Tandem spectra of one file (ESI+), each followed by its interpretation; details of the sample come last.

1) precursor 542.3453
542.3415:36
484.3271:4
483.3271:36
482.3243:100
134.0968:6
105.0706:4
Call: Ion C30H49NNaO6+, likely [M+Na]+ of C30H49NO6; structure open. Class: Steroids and steroid derivatives. Retention 14.5 min.
Peak formulas, by exact mass: m/z 105.0706 C8H9+; m/z 134.0968 C9H12N+; m/z 482.3243 C28H45NNaO4+; m/z 542.3415 C30H49NNaO6+ (precursor)
Candidates for C30H49NO6 [M+Na]+, with the chance of each: CCOC(=O)NCCC(C)C1CCC2C3C(OC(C)=O)CC4CC(OC(C)=O)CCC4(C)C3CCC12C: 5%; COC(=O)CCC(C)C1CCC2C3C(OC(C)=O)CC4CC(O)CCC4(C)C3C(NC(C)C)C(=O)C12C: 4%; CC(=O)OC1CCC2(C)C(C1)CC(O)C1C2CCC2(C)C(C(C)CCC(=O)NCCCC(=O)O)CCC12 (in silico): 3%; none of these: 88%

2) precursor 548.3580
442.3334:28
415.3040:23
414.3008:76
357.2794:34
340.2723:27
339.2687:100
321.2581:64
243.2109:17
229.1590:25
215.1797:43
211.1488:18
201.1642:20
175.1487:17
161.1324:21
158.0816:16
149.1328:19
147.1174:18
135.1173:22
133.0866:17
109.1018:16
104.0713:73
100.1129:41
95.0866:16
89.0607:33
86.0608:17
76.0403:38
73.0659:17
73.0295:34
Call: Ion C31H50NO7+, likely [M+H]+ of C31H49NO7; structure open. Class: Steroids and steroid derivatives. Retention 14.5 min.
Peak formulas, by exact mass: m/z 73.0295 C3H5O2+; m/z 73.0659 C4H9O+; m/z 76.0403 C2H6NO2+; m/z 86.0608 C4H8NO+; m/z 95.0866 C7H11+; m/z 100.1129 C6H14N+; m/z 104.0713 C4H10NO2+; m/z 109.1018 C8H13+; m/z 135.1173 C10H15+; m/z 147.1174 C11H15+; m/z 149.1328 C11H17+; m/z 158.0816 C7H12NO3+; m/z 161.1324 C12H17+; m/z 175.1487 C13H19+; m/z 201.1642 C15H21+; m/z 211.1488 C16H19+; m/z 215.1797 C16H23+; m/z 229.1590 C16H21O+; m/z 243.2109 C18H27+; m/z 321.2581 C24H33+; m/z 339.2687 C24H35O+; m/z 357.2794 C24H37O2+; m/z 414.3008 C26H40NO3+; m/z 442.3334 C28H44NO3+
Candidates for C31H49NO7 [M+H]+, with the chance of each: CC(=O)CCC(=O)OC1CCC2(C)C(CCC3C2CC(O)C2(C)C(C(C)CCC(=O)NCC(=O)O)CCC32)C1 (in silico): 10%; CC(=O)CCC(=O)OC1CC2C(CCC3CC(O)CCC32C)C2CCC(C(C)CCC(=O)NCC(=O)O)C12C (in silico): 4%; none of these: 86%

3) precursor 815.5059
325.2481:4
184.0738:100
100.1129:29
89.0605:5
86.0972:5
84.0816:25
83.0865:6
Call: Fragments with one fitting formula: 100.1129 C6H14N+, 84.0816 C5H10N+, 83.0865 C6H11+. Possible markers: 84.0816 (lysine or pipecolate immonium). Retention 14.5 min.

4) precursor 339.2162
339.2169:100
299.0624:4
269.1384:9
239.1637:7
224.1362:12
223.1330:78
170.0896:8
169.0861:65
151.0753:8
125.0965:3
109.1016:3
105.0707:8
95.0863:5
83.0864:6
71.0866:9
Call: Ion C19H31O5+, likely [M+H]+ of C19H30O5; structure open. Retention 14.5 min.
Peak formulas, by exact mass: m/z 71.0866 C5H11+; m/z 83.0864 C6H11+; m/z 95.0863 C7H11+; m/z 105.0707 C8H9+; m/z 109.1016 C8H13+; m/z 125.0965 C8H13O+; m/z 151.0753 C9H11O2+; m/z 169.0861 C9H13O3+; m/z 223.1330 C13H19O3+; m/z 239.1637 C14H23O3+; m/z 269.1384 C14H21O5+; m/z 339.2169 C19H31O5+ (precursor)

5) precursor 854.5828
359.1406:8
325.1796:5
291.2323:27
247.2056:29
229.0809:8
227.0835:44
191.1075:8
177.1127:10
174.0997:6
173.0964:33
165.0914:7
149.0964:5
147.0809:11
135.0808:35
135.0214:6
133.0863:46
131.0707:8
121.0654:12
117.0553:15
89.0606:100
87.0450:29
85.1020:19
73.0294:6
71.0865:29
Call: [M+NH4]+ of C43H80O15; a weak lead is CCCCCCCCCc1ccc(OCCOCCOCCOCCOCCOCCOCCOCCOCCOCCOCCOCCOCCOCCO)cc1 or something close to it. Retention 14.5 min.
Peak formulas, by exact mass: m/z 71.0865 C5H11+; m/z 73.0294 C3H5O2+; m/z 85.1020 C6H13+; m/z 87.0450 C4H7O2+; m/z 89.0606 C4H9O2+; m/z 117.0553 C5H9O3+; m/z 121.0654 C8H9O+; m/z 131.0707 C6H11O3+; m/z 133.0863 C6H13O3+; m/z 135.0808 C9H11O+; m/z 147.0809 C10H11O+; m/z 149.0964 C10H13O+; m/z 165.0914 C10H13O2+; m/z 173.0964 C12H13O+; m/z 177.1127 C8H17O4+; m/z 191.1075 C12H15O2+; m/z 247.2056 C17H27O+; m/z 291.2323 C19H31O2+; m/z 325.1796 C21H25O3+
Candidates for C43H80O15 [M+NH4]+, with the chance of each: CCCCCCCCCc1ccc(OCCOCCOCCOCCOCCOCCOCCOCCOCCOCCOCCOCCOCCOCCO)cc1: 33%; CCC(C)CCC(CC)c1ccc(OCCOCCOCCOCCOCCOCCOCCOCCOCCOCCOCCOCCOCCOCCO)cc1: 6%; CCCCCCC(C)(C)c1ccc(OCCOCCOCCOCCOCCOCCOCCOCCOCCOCCOCCOCCOCCOCCO)cc1: 4%; none of these: 57%

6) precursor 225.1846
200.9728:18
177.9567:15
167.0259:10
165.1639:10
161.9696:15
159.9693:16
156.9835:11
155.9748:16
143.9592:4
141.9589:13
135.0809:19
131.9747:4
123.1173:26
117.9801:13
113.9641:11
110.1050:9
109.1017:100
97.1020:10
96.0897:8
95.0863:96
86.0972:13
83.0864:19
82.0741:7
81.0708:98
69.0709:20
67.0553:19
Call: Fragments with one fitting formula: 165.1639 C12H21+, 123.1173 C9H15+, 109.1017 C8H13+, 97.1020 C7H13+, 95.0863 C7H11+, 83.0864 C6H11+, 81.0708 C6H9+. Retention 14.5 min.

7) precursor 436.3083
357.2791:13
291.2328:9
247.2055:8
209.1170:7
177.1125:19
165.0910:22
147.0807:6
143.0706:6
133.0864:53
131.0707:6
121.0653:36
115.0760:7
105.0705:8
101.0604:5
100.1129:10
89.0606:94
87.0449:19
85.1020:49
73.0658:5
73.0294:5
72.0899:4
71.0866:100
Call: Fragments with one fitting formula: 133.0864 C6H13O3+, 131.0707 C6H11O3+, 121.0653 C8H9O+, 115.0760 C6H11O2+, 105.0705 C8H9+, 100.1129 C6H14N+, 89.0606 C4H9O2+, 87.0449 C4H7O2+, 85.1020 C6H13+, 73.0658 C4H9O+, 73.0294 C3H5O2+. Possible markers: 133.0864 (polyethylene glycol unit), 89.0606 (polyethylene glycol unit). Retention 14.5 min.

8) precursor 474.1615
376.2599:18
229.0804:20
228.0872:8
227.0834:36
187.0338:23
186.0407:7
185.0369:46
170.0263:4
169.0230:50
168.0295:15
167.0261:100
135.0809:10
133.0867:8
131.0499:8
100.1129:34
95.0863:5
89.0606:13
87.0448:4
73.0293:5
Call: Fragments with one fitting formula: 135.0809 C9H11O+, 133.0867 C6H13O3+, 100.1129 C6H14N+, 89.0606 C4H9O2+. Retention 14.5 min.

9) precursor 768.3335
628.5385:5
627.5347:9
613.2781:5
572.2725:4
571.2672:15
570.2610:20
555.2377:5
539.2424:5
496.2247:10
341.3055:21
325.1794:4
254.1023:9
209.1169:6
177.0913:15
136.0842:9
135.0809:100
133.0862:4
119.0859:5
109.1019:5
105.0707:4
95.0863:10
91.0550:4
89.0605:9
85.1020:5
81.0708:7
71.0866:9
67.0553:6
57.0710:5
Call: Fragments with one fitting formula: 135.0809 C9H11O+, 109.1019 C8H13+, 95.0863 C7H11+, 89.0605 C4H9O2+, 85.1020 C6H13+, 81.0708 C6H9+. Retention 14.5 min.

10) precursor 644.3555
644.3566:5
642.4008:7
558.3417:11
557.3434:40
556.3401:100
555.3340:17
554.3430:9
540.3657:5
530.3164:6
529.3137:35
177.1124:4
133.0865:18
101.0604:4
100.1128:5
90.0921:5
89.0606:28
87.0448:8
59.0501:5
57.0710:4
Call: Best ion formula, uncertain: C34H55KNO8+. This ion alone may not settle the call. Retention 14.5 min.
Peak formulas, by exact mass: m/z 57.0710 C4H9+; m/z 59.0501 C3H7O+; m/z 87.0448 C4H7O2+; m/z 90.0921 C4H12NO+; m/z 100.1128 C6H14N+; m/z 101.0604 C5H9O2+; m/z 529.3137 C26H50KO8+; m/z 555.3340 C33H47O7+; m/z 556.3401 C31H51KNO5+; m/z 644.3566 C34H55KNO8+ (precursor)

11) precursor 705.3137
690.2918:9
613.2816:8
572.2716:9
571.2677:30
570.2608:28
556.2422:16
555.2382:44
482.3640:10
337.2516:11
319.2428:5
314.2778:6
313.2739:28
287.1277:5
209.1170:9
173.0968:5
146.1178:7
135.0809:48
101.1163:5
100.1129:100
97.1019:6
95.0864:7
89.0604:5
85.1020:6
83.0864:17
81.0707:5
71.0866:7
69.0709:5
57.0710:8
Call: Fragments with one fitting formula: 135.0809 C9H11O+, 100.1129 C6H14N+, 97.1019 C7H13+, 95.0864 C7H11+, 89.0604 C4H9O2+, 85.1020 C6H13+, 83.0864 C6H11+, 81.0707 C6H9+. Retention 14.5 min.

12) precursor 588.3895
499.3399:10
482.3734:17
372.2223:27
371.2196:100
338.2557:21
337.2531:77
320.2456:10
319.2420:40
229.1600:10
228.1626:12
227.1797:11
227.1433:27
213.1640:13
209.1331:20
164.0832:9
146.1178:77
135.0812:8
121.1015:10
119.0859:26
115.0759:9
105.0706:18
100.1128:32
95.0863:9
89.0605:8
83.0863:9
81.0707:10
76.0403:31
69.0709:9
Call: Best ion formula, uncertain: C34H54NO7+. This ion alone may not settle the call. Retention 14.5 min.
Peak formulas, by exact mass: m/z 69.0709 C5H9+; m/z 76.0403 C2H6NO2+; m/z 81.0707 C6H9+; m/z 83.0863 C6H11+; m/z 95.0863 C7H11+; m/z 100.1128 C6H14N+; m/z 105.0706 C8H9+; m/z 115.0759 C6H11O2+; m/z 119.0859 C9H11+; m/z 121.1015 C9H13+; m/z 135.0812 C9H11O+; m/z 146.1178 C7H16NO2+; m/z 209.1331 C16H17+; m/z 213.1640 C16H21+; m/z 227.1433 C16H19O+; m/z 227.1797 C17H23+; m/z 229.1600 C16H21O+; m/z 319.2420 C24H31+; m/z 337.2531 C24H33O+

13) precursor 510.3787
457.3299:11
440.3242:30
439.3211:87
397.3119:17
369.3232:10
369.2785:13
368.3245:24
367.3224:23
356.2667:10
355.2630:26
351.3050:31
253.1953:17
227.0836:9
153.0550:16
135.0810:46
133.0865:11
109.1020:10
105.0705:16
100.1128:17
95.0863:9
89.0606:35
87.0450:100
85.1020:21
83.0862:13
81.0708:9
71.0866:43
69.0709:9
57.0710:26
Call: Best ion formula, uncertain: C29H52NO6+. Retention 14.6 min.
Peak formulas, by exact mass: m/z 69.0709 C5H9+; m/z 71.0866 C5H11+; m/z 81.0708 C6H9+; m/z 83.0862 C6H11+; m/z 85.1020 C6H13+; m/z 87.0450 C4H7O2+; m/z 95.0863 C7H11+; m/z 100.1128 C6H14N+; m/z 105.0705 C8H9+; m/z 109.1020 C8H13+; m/z 135.0810 C9H11O+; m/z 153.0550 C8H9O3+; m/z 253.1953 C19H25+; m/z 351.3050 C26H39+; m/z 367.3224 C23H43O3+; m/z 397.3119 C27H41O2+; m/z 439.3211 C29H43O3+
Candidates for C29H48O6 [M+NH4]+, with the chance of each: CC(CCC(=O)OC(=O)C(C)(C)C)C1CCC2C3C(O)CC4CC(O)CCC4(C)C3CC(O)C12C: 4%; CC(CCC(=O)CCCCC(=O)O)C1CCC2C3C(O)CC4CC(O)CCC4(C)C3CC(O)C12C: 3%; CCOC(=O)C(C)C(=O)CCC(C)C1CCC2C3C(O)CC4CC(O)CCC4(C)C3CC(O)C12C: 3%; none of these: 90%

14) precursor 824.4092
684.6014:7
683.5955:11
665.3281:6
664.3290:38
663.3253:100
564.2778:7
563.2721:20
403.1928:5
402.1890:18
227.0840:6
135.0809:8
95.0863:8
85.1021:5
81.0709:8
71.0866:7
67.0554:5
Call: Fragments with one fitting formula: 135.0809 C9H11O+, 95.0863 C7H11+, 81.0709 C6H9+. Retention 14.6 min.

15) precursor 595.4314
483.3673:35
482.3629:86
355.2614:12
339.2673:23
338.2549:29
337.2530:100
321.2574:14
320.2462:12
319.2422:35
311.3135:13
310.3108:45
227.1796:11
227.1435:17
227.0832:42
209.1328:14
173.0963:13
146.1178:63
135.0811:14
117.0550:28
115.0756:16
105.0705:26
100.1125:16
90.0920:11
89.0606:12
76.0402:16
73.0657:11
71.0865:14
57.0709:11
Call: Ion C33H59N2O7+, likely [M+NH4]+ of C33H55NO7; structure open. Retention 14.6 min.
Peak formulas, by exact mass: m/z 57.0709 C4H9+; m/z 71.0865 C5H11+; m/z 73.0657 C4H9O+; m/z 76.0402 C2H6NO2+; m/z 90.0920 C4H12NO+; m/z 100.1125 C6H14N+; m/z 105.0705 C8H9+; m/z 115.0756 C6H11O2+; m/z 117.0550 C5H9O3+; m/z 135.0811 C9H11O+; m/z 146.1178 C7H16NO2+; m/z 173.0963 C12H13O+; m/z 209.1328 C16H17+; m/z 227.0832 C13H11N2O2+; m/z 227.1435 C16H19O+; m/z 227.1796 C17H23+; m/z 310.3108 C20H40NO+; m/z 319.2422 C24H31+; m/z 321.2574 C24H33+; m/z 355.2614 C19H35N2O4+; m/z 482.3629 C31H48NO3+

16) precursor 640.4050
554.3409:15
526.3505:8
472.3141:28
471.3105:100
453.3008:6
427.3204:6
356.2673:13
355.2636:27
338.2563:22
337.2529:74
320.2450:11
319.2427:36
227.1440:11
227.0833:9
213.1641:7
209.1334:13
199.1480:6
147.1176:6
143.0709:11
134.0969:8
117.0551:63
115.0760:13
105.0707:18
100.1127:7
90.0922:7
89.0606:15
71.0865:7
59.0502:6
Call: Fragments with one fitting formula: 147.1176 C11H15+, 134.0969 C9H12N+, 117.0551 C5H9O3+, 115.0760 C6H11O2+, 105.0707 C8H9+, 100.1127 C6H14N+, 90.0922 C4H12NO+, 89.0606 C4H9O2+, 71.0865 C5H11+. Retention 14.6 min.

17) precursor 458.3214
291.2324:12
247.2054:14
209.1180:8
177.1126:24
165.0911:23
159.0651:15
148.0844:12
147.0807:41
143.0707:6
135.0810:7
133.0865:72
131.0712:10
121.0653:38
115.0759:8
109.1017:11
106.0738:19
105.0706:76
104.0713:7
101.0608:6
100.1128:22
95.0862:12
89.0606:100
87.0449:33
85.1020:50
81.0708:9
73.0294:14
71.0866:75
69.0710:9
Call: Fragments with one fitting formula: 135.0810 C9H11O+, 133.0865 C6H13O3+, 131.0712 C6H11O3+, 121.0653 C8H9O+, 115.0759 C6H11O2+, 109.1017 C8H13+, 105.0706 C8H9+, 104.0713 C4H10NO2+, 100.1128 C6H14N+, 95.0862 C7H11+, 89.0606 C4H9O2+, 87.0449 C4H7O2+, 85.1020 C6H13+, 81.0708 C6H9+, 73.0294 C3H5O2+. Possible markers: 133.0865 (polyethylene glycol unit), 89.0606 (polyethylene glycol unit). Retention 14.6 min.

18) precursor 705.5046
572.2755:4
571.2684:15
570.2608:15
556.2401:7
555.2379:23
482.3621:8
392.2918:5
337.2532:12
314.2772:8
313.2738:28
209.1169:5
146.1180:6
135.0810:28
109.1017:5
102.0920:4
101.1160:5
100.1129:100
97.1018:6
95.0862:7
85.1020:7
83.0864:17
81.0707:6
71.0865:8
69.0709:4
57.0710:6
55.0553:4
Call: Ranked ion formulas (unconfirmed): C40H69N2O8+ 0.27. Fragments with one fitting formula: 146.1180 C7H16NO2+, 135.0810 C9H11O+, 100.1129 C6H14N+, 97.1018 C7H13+, 95.0862 C7H11+, 85.1020 C6H13+, 83.0864 C6H11+, 81.0707 C6H9+, 71.0865 C5H11+. Retention 14.6 min.

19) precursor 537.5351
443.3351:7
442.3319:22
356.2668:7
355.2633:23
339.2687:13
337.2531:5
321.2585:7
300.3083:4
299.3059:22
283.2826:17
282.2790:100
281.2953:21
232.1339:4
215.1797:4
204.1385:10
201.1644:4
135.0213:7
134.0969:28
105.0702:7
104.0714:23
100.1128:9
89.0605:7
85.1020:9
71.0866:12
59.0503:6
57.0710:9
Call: Ion C34H69N2O2+, likely [M+H]+ of C34H68N2O2; structure open. Retention 14.6 min.
Peak formulas, by exact mass: m/z 57.0710 C4H9+; m/z 59.0503 C3H7O+; m/z 71.0866 C5H11+; m/z 85.1020 C6H13+; m/z 100.1128 C6H14N+; m/z 104.0714 C4H10NO2+; m/z 105.0702 C8H9+; m/z 134.0969 C9H12N+; m/z 201.1644 C15H21+; m/z 215.1797 C16H23+; m/z 281.2953 C18H37N2+; m/z 282.2790 C18H36NO+; m/z 299.3059 C18H39N2O+
Candidates for C34H68N2O2 [M+H]+, with the chance of each: N-[2-(hexadecanoylamino)ethyl]hexadecanamide, CCCCCCCCCCCCCCCC(=O)NCCNC(=O)CCCCCCCCCCCCCCC: 29%; 2-hexyl-N-[2-(2-hexyldecanoylamino)ethyl]decanamide, CCCCCCCCC(CCCCCC)C(=O)NCCNC(=O)C(CCCCCC)CCCCCCCC: 7%; none of these: 64%

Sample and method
Organism: Fusarium fujikuroi
Mass spectrometer: Q Exactive
This injection: treatment: unconditioned medium control; medium: high-nitrogen ICI medium (60 mM NH4NO3); material: culture extract
Data set: Fusarium
